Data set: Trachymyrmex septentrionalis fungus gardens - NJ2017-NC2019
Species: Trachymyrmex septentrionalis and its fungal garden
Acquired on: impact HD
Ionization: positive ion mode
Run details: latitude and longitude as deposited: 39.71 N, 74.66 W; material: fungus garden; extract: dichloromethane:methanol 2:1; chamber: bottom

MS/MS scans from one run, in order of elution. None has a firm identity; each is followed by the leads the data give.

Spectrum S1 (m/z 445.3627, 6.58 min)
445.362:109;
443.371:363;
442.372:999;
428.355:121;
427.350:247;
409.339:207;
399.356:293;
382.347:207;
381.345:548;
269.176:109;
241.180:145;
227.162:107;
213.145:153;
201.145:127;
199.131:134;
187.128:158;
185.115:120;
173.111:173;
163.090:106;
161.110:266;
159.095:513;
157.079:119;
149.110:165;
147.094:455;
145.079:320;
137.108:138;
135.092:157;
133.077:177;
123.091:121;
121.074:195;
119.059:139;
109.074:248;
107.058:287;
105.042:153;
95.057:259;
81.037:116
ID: Neutral losses: CH2O2 to 399.356, CH2O2 + H2O to 381.345. Low-mass fragments fit 135.092 C8H11N2+.

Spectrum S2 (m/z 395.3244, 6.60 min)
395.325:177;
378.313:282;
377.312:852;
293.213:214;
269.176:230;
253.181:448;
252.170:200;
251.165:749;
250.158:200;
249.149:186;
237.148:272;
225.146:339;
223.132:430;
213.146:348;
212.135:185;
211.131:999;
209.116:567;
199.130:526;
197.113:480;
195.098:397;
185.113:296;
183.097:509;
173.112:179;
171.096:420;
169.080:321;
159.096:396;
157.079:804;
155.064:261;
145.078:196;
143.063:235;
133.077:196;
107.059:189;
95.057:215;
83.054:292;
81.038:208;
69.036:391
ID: Neutral losses: H2O to 377.312.

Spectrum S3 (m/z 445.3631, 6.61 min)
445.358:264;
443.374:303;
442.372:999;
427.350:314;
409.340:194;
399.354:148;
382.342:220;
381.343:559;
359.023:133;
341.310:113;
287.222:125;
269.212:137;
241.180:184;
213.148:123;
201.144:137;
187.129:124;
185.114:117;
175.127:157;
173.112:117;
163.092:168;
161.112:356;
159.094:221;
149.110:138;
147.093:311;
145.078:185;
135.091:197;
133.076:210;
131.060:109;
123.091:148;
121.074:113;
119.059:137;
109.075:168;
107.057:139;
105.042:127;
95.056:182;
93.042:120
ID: Low-mass fragments fit 133.076 C8H9N2+, 131.060 C8H7N2+.

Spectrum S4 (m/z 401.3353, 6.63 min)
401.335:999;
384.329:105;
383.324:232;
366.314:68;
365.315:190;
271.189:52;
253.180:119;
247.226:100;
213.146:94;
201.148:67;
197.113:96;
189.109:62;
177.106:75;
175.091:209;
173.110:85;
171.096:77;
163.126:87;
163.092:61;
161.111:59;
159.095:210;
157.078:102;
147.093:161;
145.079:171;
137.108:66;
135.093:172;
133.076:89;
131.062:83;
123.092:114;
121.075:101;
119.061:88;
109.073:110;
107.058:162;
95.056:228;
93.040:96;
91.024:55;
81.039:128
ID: Neutral losses: H2O to 383.324. Low-mass fragments fit 133.076 C8H9N2+, 123.092 C7H11N2+.

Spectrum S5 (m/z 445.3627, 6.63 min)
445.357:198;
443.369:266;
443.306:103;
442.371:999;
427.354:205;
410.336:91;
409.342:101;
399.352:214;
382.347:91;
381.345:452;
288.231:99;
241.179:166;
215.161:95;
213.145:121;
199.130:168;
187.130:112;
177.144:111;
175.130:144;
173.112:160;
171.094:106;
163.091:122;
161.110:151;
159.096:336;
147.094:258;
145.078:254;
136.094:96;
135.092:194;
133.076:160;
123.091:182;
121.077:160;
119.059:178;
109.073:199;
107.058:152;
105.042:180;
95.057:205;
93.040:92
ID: Neutral losses: CH2O2 + H2O to 381.345. Low-mass fragments fit 135.092 C8H11N2+, 133.076 C8H9N2+, 123.091 C7H11N2+.

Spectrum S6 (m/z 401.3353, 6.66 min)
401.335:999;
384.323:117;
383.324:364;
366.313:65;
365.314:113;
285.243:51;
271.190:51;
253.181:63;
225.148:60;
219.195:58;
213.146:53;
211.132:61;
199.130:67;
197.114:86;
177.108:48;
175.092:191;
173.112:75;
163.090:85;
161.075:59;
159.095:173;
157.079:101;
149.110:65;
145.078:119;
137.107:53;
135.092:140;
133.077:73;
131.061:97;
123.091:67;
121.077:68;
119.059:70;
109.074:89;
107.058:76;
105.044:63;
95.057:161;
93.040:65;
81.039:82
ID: Neutral losses: H2O to 383.324, 2 H2O to 365.314. Low-mass fragments fit 137.107 C8H13N2+.

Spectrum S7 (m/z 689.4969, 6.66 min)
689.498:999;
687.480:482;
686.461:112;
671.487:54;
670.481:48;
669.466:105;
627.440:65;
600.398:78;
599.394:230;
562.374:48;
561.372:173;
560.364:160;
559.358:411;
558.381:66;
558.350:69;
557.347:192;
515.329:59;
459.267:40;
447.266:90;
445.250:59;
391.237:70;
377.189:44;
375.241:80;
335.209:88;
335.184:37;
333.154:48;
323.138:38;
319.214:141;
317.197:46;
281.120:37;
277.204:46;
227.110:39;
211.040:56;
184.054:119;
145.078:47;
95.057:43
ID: Neutral losses: H2O to 671.487.

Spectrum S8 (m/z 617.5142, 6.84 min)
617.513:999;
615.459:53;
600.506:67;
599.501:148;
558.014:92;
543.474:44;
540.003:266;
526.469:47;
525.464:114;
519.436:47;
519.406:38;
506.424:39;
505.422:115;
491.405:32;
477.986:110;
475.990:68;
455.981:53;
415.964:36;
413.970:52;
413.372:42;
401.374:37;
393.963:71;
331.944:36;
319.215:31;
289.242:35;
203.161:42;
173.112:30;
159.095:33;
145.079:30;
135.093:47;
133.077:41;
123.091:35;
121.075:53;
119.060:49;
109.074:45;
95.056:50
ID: Neutral losses: H2O to 599.501. Low-mass fragments fit 119.060 C7H7N2+.

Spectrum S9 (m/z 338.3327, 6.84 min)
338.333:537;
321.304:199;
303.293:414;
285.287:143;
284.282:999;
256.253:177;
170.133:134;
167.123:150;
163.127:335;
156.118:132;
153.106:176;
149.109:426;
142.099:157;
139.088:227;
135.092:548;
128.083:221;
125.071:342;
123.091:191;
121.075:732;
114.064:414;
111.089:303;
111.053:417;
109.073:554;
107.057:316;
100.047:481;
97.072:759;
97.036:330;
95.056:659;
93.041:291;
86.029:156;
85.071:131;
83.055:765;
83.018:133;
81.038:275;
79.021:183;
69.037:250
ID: Low-mass fragments fit 135.092 C8H11N2+, 125.071 C6H9N2O+.

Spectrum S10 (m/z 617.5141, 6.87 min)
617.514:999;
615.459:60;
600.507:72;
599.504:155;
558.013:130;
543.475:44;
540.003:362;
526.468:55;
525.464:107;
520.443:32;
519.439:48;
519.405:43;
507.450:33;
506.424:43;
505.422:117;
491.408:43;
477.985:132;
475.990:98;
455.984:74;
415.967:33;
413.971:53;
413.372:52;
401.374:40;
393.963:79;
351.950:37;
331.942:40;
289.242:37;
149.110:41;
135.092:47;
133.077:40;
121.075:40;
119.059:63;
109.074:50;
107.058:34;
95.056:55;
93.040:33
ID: Neutral losses: H2O to 599.504. Low-mass fragments fit 135.092 C8H11N2+.

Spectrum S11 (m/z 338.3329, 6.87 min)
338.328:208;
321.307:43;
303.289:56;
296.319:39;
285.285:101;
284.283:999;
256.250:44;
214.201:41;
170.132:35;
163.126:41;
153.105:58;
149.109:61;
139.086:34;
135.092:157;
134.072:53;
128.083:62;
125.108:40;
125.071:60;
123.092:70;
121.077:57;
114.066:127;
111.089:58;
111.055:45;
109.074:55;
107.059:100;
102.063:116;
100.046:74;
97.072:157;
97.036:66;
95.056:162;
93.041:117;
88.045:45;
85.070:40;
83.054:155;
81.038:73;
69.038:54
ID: Low-mass fragments fit 135.092 C8H11N2+, 125.071 C6H9N2O+, 123.092 C7H11N2+, 114.066 C4H8N3O+.

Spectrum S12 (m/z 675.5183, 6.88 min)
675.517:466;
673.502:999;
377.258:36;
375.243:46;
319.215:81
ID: Ion formula probably C39H72NaO7+.

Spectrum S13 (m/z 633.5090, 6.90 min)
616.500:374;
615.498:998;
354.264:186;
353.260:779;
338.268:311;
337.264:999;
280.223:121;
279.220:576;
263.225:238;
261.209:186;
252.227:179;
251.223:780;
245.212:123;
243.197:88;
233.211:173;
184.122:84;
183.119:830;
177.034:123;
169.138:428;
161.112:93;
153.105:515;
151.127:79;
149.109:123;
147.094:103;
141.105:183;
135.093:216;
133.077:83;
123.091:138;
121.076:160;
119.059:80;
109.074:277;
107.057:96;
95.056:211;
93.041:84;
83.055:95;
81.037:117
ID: Neutral losses: H2O to 615.498. Low-mass fragments fit 121.076 C7H9N2+.

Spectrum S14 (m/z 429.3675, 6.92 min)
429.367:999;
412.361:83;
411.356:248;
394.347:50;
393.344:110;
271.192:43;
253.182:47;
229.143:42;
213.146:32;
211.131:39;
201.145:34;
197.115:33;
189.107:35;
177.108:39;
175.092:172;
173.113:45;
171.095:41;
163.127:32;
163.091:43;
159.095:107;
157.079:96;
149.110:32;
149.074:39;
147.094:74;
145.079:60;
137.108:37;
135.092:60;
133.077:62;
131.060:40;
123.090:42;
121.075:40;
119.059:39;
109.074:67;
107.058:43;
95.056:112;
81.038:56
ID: Neutral losses: H2O to 411.356. Low-mass fragments fit 131.060 C8H7N2+.

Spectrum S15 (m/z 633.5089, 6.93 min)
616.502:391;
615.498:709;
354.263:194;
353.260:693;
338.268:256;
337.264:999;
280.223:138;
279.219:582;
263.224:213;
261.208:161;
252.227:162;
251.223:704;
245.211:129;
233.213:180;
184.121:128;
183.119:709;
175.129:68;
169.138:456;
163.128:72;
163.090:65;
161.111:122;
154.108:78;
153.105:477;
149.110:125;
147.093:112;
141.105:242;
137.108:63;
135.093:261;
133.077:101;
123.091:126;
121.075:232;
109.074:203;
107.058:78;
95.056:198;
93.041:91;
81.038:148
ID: Neutral losses: H2O to 615.498. Low-mass fragments fit 123.091 C7H11N2+.

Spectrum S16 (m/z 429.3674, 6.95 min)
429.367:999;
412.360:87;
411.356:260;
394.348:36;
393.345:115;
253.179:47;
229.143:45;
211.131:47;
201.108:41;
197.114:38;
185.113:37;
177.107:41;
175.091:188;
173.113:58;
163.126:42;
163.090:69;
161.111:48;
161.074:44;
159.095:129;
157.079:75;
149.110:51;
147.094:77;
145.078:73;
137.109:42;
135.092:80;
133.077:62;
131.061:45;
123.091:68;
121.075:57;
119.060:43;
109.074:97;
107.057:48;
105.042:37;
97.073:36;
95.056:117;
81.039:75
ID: Neutral losses: H2O to 411.356, 2 H2O to 393.345. Low-mass fragments fit 131.061 C8H7N2+.
